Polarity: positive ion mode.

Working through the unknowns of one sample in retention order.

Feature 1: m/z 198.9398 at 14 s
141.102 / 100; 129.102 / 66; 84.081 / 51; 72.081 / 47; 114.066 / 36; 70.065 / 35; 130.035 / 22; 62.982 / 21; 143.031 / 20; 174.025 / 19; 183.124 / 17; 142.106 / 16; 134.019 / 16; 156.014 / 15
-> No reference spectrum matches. Formula: undetermined.

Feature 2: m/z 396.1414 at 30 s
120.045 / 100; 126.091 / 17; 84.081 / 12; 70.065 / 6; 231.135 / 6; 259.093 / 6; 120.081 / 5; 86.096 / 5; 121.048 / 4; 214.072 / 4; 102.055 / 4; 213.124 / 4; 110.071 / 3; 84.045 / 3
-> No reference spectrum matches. Formula: undetermined. Fragments with one fitting formula: 120.081 C8H10N+, 86.096 C5H12N+, 84.081 C5H10N+, 70.065 C4H8N+.

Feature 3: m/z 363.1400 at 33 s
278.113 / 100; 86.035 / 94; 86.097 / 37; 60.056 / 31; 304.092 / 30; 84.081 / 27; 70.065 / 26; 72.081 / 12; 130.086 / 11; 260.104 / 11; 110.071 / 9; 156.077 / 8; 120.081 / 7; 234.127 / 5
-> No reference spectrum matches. Formula: undetermined. Fragments with one fitting formula: 130.086 C6H12NO2+, 120.081 C8H10N+, 110.071 C5H8N3+, 86.097 C5H12N+, 84.081 C5H10N+, 72.081 C4H10N+, 70.065 C4H8N+. Often a marker: 86.097 (leucine or isoleucine immonium), 84.081 (lysine or pipecolate immonium), 70.065 (proline immonium); isomers are possible.

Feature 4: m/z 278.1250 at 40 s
162.078 / 100 [C7H8N5+]; 84.081 / 16 [C5H10N+]; 70.065 / 11 [C4H8N+]; 116.071 / 10 [C5H10NO2+]; 86.097 / 10 [C5H12N+]; 136.076 / 9 [C8H10NO+]; 118.086 / 9 [C5H12NO2+]; 120.081 / 7 [C8H10N+]; 72.081 / 7 [C4H10N+]; 130.086 / 6 [C6H12NO2+]; 278.123 / 6 [C12H16N5O3+ (precursor)]; 100.076 / 6 [C5H10NO+]; 132.066 / 3; 60.045 / 3
-> Best ion formula, uncertain: C12H16N5O3+.

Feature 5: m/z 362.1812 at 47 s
138.055 / 100 [C7H8NO2+]; 86.097 / 55 [C5H12N+]; 126.055 / 43 [C6H8NO2+]; 168.066 / 30 [C8H10NO3+]; 204.087 / 27 [C8H14NO5+]; 156.077 / 21; 186.076 / 19 [C8H12NO4+]; 144.066 / 17 [C6H10NO3+]; 185.055 / 16; 70.065 / 16 [C4H8N+]; 84.081 / 15 [C5H10N+]; 84.044 / 9 [C4H6NO+]; 158.045 / 9 [C6H8NO4+]; 110.072 / 7
-> Best ion formula, uncertain: C16H28NO8+.

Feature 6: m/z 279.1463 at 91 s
114.066 / 100 [C4H8N3O+]; 149.075 / 22; 86.096 / 12 [C5H12N+]; 279.144 / 11 [C13H19N4O3+ (precursor)]; 261.126 / 7; 102.037 / 6; 131.064 / 5; 84.081 / 3; 166.087 / 2; 228.914 / 2
-> Best ion formula, uncertain: C13H19N4O3+.

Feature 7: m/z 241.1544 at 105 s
70.065 / 100 [C4H8N+]; 241.154 / 23 [C12H21N2O3+ (precursor)]; 195.123 / 12; 194.944 / 10; 89.060 / 6; 217.039 / 3; 84.081 / 3; 59.898 / 2; 51.065 / 2
-> Best ion formula, uncertain: C12H21N2O3+.

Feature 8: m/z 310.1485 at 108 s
310.146 / 100 [C16H24NO3S+ (precursor)]; 146.027 / 74 [C5H8NO2S+]; 70.065 / 28 [C4H8N+]; 84.081 / 22 [C5H10N+]; 86.097 / 22 [C5H12N+]; 120.081 / 19 [C8H10N+]; 282.029 / 11; 130.086 / 10 [C6H12NO2+]; 72.081 / 6 [C4H10N+]; 236.823 / 5; 100.022 / 5 [C4H6NS+]
-> Best ion formula, uncertain: C16H24NO3S+. A better scan would help confirm this.
Possible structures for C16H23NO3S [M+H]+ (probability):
- CCC(C)(C)c1ccc(OCC2NC(C(=O)O)CS2)cc1, p=0.15
- Cc1ccc(C(C)(C)C)c(OCC2NC(C(=O)O)CS2)c1, p=0.03
- other, p=0.82

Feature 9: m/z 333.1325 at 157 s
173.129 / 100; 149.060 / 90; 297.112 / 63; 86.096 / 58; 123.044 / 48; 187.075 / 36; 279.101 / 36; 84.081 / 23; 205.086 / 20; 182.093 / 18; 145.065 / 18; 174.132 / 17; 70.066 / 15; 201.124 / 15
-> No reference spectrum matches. Formula: undetermined. Neutral losses: 2 H2O to 297.112, 3 H2O to 279.101, C6H10O4 to 187.075. Fragments with one fitting formula: 173.129 C8H17N2O2+, 123.044 C7H7O2+, 86.096 C5H12N+, 84.081 C5H10N+, 70.066 C4H8N+. Often a marker: 86.096 (leucine or isoleucine immonium), 84.081 (lysine or pipecolate immonium), 70.066 (proline immonium); isomers are possible.

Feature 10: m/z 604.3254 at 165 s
206.118 / 100 [C12H16NO2+]; 86.097 / 54 [C5H12N+]; 84.081 / 50 [C5H10N+]; 70.065 / 44 [C4H8N+]; 72.081 / 31 [C4H10N+]; 150.091 / 25 [C9H12NO+]; 180.102 / 22 [C10H14NO2+]; 520.286 / 14; 116.071 / 9 [C5H10NO2+]; 136.076 / 9 [C8H10NO+]; 275.175 / 9 [C16H23N2O2+]; 129.102 / 8 [C6H13N2O+]; 120.081 / 8 [C8H10N+]; 110.071 / 8 [C5H8N3+]
-> Best ion formula, uncertain: C31H46N3O9+.
Possible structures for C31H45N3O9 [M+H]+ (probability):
- O=C(CCc1ccc(O)cc1)NCCCN(CCCCNCC(=O)C(O)C(O)C(O)CO)C(=O)CCc1ccc(O)cc1 (in silico), p=0.14
- other, p=0.86

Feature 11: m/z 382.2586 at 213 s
329.211 / 100 [C21H29O3+ loss of 2 H2O + NH3]; 382.261 / 70 [C21H36NO5+ (precursor)]; 253.195 / 35 [C19H25+]; 254.203 / 32 [C19H26+•]; 84.081 / 27 [C5H10N+]; 86.097 / 15 [C5H12N+]; 347.222 / 15 [C21H31O4+ loss of H2O + NH3]; 147.117 / 14 [C11H15+]; 70.066 / 13 [C4H8N+]; 283.205 / 13 [C20H27O+ loss of CH9NO4]; 72.081 / 12 [C4H10N+]; 159.117 / 11 [C12H15+]; 93.070 / 10 [C7H9+]; 145.101 / 10 [C11H13+]
-> Best ion formula, uncertain: C21H36NO5+.

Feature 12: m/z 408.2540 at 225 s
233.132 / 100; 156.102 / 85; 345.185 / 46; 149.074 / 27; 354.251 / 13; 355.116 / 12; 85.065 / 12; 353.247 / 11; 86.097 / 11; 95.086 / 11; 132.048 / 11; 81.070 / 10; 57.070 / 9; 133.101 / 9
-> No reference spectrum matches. Tentative formulas, best first: C26H34NO3+ 0.55. Under C26H34NO3+: assigned ions: 353.247 C24H33O2+, 345.185 C24H25O2+, 233.132 C18H17+, 156.102 C8H14NO2+, 133.101 C10H13+, 95.086 C7H11+, 86.097 C5H12N+, 85.065 C5H9O+, 81.070 C6H9+, 57.070 C4H9+.

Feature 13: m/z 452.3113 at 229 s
110.071 / 100 [C5H8N3+]; 156.077 / 98 [C6H10N3O2+]; 452.314 / 95 [C24H42N3O5+ (precursor)]; 84.081 / 45 [C5H10N+]; 435.284 / 27 [C24H39N2O5+ loss of NH3]; 86.096 / 21 [C5H12N+]; 89.060 / 10; 107.086 / 10 [C8H11+]; 81.070 / 9 [C6H9+]; 109.101 / 8 [C8H13+]; 95.085 / 8 [C7H11+]; 159.117 / 7 [C12H15+]; 141.918 / 7; 450.772 / 7
-> Composition C24H42N3O5+; not identified further. A better scan would help confirm this.

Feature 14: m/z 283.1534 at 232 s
205.086 / 100 [C12H13O3+ loss of C3H10O2]; 151.039 / 83 [C8H7O3+]; 193.086 / 75 [C11H13O3+ loss of C4H10O2]; 247.133 / 50 [C15H19O3+ loss of 2 H2O]; 234.149 / 19; 89.060 / 18 [C4H9O2+]; 107.049 / 13 [C7H7O+]; 161.096 / 11 [C11H13O+]; 175.075 / 6; 219.102 / 6 [C13H15O3+ loss of C2H8O2]; 121.101 / 5 [C9H13+]; 149.096 / 5 [C10H13O+]; 95.086 / 5 [C7H11+]; 139.039 / 5 [C7H7O3+]
-> Likely formula C15H22O5 ([M+H]+, ion C15H23O5+).

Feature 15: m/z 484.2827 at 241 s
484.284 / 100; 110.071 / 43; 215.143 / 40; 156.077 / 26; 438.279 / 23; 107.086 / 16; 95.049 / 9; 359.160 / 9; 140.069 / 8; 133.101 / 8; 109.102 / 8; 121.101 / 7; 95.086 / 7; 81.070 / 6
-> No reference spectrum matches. Tentative formulas, best first: C24H42N3O5S+ 0.42; C27H38N3O5+ 0.11. Neutral losses: CH2O2 to 438.279. Fragments with one fitting formula: 133.101 C10H13+, 121.101 C9H13+, 110.071 C5H8N3+, 109.102 C8H13+, 107.086 C8H11+, 95.086 C7H11+, 95.049 C6H7O+, 81.070 C6H9+. Often a marker: 110.071 (histidine immonium); isomers are possible.

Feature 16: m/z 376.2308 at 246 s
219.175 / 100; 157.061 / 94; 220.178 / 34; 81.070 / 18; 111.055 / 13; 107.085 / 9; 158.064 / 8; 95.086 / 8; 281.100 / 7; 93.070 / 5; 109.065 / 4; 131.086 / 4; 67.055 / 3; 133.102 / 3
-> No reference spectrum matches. Formula: undetermined. Fragments with one fitting formula: 157.061 C6H9N2O3+, 111.055 C5H7N2O+, 107.085 C8H11+, 95.086 C7H11+, 81.070 C6H9+.

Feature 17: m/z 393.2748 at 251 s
70.066 / 100 [C4H8N+]; 375.261 / 42; 87.092 / 39 [C4H11N2+]; 393.275 / 30 [C22H37N2O4+ (precursor)]; 357.254 / 28 [C22H33N2O2+ loss of 2 H2O]; 328.227 / 22 [C21H30NO2+ loss of CH7NO2]; 81.070 / 18 [C6H9+]; 149.023 / 17 [C8H5O3+]; 121.101 / 16 [C9H13+]; 88.076 / 16 [C4H10NO+]; 109.101 / 15 [C8H13+]; 107.086 / 14 [C8H11+]; 79.055 / 14 [C6H7+]; 93.070 / 13 [C7H9+]
-> Likely formula C22H36N2O4 ([M+H]+, ion C22H37N2O4+).

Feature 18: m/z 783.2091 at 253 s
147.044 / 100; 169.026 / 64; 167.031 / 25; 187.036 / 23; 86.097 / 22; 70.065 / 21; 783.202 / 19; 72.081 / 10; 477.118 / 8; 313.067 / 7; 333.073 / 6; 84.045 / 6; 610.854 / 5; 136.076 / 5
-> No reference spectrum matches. Formula: undetermined. Fragments with one fitting formula: 86.097 C5H12N+, 84.045 C4H6NO+, 72.081 C4H10N+, 70.065 C4H8N+. Often a marker: 86.097 (leucine or isoleucine immonium), 70.065 (proline immonium); isomers are possible.

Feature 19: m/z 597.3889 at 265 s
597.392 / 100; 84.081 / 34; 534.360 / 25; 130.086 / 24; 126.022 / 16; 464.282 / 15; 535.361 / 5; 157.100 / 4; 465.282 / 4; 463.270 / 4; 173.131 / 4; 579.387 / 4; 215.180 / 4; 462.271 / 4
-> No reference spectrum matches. Formula: undetermined. Fragments with one fitting formula: 84.081 C5H10N+. Often a marker: 84.081 (lysine or pipecolate immonium); isomers are possible.

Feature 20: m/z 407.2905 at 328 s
107.049 / 100 [C7H7O+]; 168.102 / 67 [C9H14NO2+]; 389.279 / 32 [C23H37N2O3+ loss of H2O]; 371.259 / 19; 325.253 / 14; 309.257 / 13; 355.264 / 12; 373.274 / 11; 221.129 / 11 [C12H17N2O2+]; 372.262 / 11; 178.086 / 10 [C10H12NO2+]; 147.117 / 9 [C11H15+]; 326.256 / 8; 133.065 / 7 [C9H9O+]
-> Best ion formula, uncertain: C23H39N2O4+.

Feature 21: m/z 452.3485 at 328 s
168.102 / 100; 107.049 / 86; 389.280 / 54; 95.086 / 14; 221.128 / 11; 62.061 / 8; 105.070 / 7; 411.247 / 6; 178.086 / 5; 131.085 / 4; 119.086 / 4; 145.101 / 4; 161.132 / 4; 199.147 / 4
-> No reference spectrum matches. Tentative formulas, best first: C25H46N3O4+ 0.63; C23H51NO5P+ 0.10. The first would be C25H45N3O4 as [M+H]+. Under C25H46N3O4+: fragments: 389.280 C23H37N2O3+, 221.128 C12H17N2O2+, 178.086 C10H12NO2+, 168.102 C9H14NO2+, 161.132 C12H17+, 145.101 C11H13+, 131.085 C10H11+, 119.086 C9H11+, 107.049 C7H7O+, 105.070 C8H9+, 95.086 C7H11+, 62.061 C2H8NO+.

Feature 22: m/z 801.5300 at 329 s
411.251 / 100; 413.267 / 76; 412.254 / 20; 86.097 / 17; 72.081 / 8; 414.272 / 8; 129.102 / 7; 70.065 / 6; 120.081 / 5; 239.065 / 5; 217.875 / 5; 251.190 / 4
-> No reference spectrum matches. Formula: undetermined. Fragments with one fitting formula: 120.081 C8H10N+, 86.097 C5H12N+, 72.081 C4H10N+, 70.065 C4H8N+. Often a marker: 86.097 (leucine or isoleucine immonium); isomers are possible.

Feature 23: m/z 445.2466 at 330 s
119.086 / 100 [C9H11+]; 135.081 / 36 [C9H11O+]; 107.085 / 11 [C8H11+]; 149.096 / 11 [C10H13O+]; 133.101 / 4; 81.070 / 4; 95.086 / 3; 349.729 / 3; 69.034 / 3; 121.102 / 3; 163.147 / 3; 173.135 / 2; 110.862 / 2; 84.064 / 2
-> Best ion formula, uncertain: C23H38KN2O4+. This ion alone may not settle the call.

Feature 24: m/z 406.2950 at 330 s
371.258 / 100 [C24H35O3+ loss of H2O + NH3]; 107.049 / 84 [C7H7O+]; 325.252 / 71 [C23H33O+ loss of CH7NO3]; 168.102 / 56 [C9H14NO2+]; 389.277 / 42; 147.117 / 36 [C11H15+]; 353.248 / 26 [C24H33O2+ loss of 2 H2O + NH3]; 369.280 / 18; 159.117 / 16 [C12H15+]; 145.101 / 14 [C11H13+]; 372.262 / 13; 221.128 / 12; 133.101 / 11 [C10H13+]; 105.070 / 10 [C8H9+]
-> Best ion formula, uncertain: C24H40NO4+. Class: Steroids and steroid derivatives.

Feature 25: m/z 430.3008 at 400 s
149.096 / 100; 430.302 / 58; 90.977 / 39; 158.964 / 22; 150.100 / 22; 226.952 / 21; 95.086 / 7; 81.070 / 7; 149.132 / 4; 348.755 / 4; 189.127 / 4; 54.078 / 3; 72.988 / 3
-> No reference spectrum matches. Formula: undetermined. Fragments with one fitting formula: 149.096 C10H13O+, 95.086 C7H11+, 81.070 C6H9+.

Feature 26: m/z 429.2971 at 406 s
149.096 / 100 [C10H13O+]; 429.297 / 89 [C25H42NaO4+ (precursor)]; 115.036 / 7 [C3H8NaO3+]; 86.096 / 6; 81.070 / 5 [C6H9+]; 150.099 / 5; 151.075 / 5 [C9H11O2+]; 95.086 / 4 [C7H11+]; 69.070 / 3; 109.101 / 3; 411.325 / 3; 106.086 / 2; 189.127 / 2; 83.085 / 2
-> Best ion formula, uncertain: C25H42NaO4+.

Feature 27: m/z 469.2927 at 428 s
155.010 / 100 [C3H8O5P+]; 98.984 / 39 [H4O4P+]; 89.060 / 17 [C4H9O2+]; 173.021 / 14 [C3H10O6P+]; 229.048 / 13 [C6H14O7P+]; 71.086 / 10 [C5H11+]; 97.101 / 8 [C7H13+]; 57.070 / 5 [C4H9+]; 85.101 / 4 [C6H13+]; 83.086 / 4 [C6H11+]; 133.086 / 3
-> Likely formula C22H45O8P ([M+H]+, ion C22H46O8P+). Class: Glycerophospholipids.

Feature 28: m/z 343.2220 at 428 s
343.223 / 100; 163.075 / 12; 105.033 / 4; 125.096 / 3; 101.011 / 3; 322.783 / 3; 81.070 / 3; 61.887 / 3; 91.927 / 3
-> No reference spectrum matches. Tentative formulas, best first: C17H31N2O5+ 0.41. Fragments with one fitting formula: 81.070 C6H9+.

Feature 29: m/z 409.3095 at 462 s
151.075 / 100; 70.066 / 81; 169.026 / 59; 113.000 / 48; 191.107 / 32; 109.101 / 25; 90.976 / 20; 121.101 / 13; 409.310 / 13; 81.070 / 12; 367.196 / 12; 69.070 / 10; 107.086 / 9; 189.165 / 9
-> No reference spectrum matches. Formula: undetermined. Fragments with one fitting formula: 121.101 C9H13+, 109.101 C8H13+, 107.086 C8H11+, 81.070 C6H9+, 70.066 C4H8N+, 69.070 C5H9+. Often a marker: 70.066 (proline immonium); isomers are possible.

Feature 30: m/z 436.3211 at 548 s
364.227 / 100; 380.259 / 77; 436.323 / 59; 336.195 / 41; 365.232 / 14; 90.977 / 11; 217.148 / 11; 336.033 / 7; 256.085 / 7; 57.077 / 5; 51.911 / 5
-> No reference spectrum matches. Tentative formulas, best first: C29H42NO2+ 0.56. The first would be C29H41NO2 as [M+H]+. Under C29H42NO2+: main product ions: 380.259 C25H34NO2+, 364.227 C24H30NO2+, 336.195 C22H26NO2+. Neutral losses: C4H8 to 380.259.
